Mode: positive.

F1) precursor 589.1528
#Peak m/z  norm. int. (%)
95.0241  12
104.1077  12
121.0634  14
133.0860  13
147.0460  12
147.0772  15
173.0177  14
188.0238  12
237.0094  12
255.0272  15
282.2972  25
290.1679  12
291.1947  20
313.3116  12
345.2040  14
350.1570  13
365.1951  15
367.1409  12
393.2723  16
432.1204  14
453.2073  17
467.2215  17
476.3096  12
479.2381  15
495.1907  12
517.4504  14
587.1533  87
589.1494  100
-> Ion formula probably C26H30NaO14+. Much of the strong signal is not assigned to this ion. RT 6.1 min.

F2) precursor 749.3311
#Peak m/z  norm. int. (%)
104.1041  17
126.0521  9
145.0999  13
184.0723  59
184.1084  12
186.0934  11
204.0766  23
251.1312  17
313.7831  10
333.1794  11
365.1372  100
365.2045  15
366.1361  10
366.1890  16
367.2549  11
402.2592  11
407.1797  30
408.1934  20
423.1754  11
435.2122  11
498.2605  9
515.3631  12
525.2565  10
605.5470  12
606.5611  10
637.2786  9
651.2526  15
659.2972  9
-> No confident match or formula. RT 6.3 min.

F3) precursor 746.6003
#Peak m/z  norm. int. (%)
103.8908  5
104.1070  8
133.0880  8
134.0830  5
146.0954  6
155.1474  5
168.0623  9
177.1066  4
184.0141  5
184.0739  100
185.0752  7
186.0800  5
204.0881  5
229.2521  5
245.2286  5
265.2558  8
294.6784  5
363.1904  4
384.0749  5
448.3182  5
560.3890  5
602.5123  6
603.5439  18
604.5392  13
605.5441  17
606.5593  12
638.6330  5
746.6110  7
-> Low-mass fragments fit 104.1070 C5H14NO+. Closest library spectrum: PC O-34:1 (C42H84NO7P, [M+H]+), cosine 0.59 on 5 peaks; too weak to name it. RT 6.9 min.

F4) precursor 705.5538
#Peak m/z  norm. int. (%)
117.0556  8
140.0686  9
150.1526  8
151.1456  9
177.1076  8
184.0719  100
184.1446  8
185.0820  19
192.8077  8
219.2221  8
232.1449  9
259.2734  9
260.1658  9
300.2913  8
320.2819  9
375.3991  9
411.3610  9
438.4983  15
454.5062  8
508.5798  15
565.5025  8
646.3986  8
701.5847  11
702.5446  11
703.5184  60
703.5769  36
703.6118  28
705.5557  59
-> Ion formula probably C38H78N2O7P+. RT 10.5 min.

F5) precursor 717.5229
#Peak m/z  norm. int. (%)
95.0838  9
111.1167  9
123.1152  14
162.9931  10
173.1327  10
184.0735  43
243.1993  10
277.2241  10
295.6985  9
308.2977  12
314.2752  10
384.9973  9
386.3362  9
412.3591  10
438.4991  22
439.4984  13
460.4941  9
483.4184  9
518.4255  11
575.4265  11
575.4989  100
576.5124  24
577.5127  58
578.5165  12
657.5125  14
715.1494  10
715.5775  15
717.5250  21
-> Low-mass fragments fit 173.1327 C13H17+, 111.1167 C8H15+. RT 10.6 min.

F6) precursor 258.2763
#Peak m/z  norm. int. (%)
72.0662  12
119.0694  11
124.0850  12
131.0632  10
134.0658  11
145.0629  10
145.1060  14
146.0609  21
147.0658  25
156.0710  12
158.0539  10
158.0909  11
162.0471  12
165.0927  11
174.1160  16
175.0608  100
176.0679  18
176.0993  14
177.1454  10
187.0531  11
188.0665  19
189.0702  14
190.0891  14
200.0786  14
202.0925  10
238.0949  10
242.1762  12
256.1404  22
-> Unassigned. RT 10.7 min.

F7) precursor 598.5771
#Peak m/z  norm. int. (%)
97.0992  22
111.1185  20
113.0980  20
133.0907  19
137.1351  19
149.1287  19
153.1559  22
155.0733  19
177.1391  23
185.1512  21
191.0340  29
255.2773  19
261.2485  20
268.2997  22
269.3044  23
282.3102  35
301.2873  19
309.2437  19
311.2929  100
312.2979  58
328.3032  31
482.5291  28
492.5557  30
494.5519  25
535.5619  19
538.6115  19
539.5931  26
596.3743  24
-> Ion formula probably C37H76NO4+. Much of the strong signal is not assigned to this ion. RT 10.7 min.

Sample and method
Organism listed for the study: Pseudomonas aeruginosa group
Instrument: maXis
Material: sputum culture in artificial CF medium
Setting: pH 7
Data set: WinCF pH Experiments
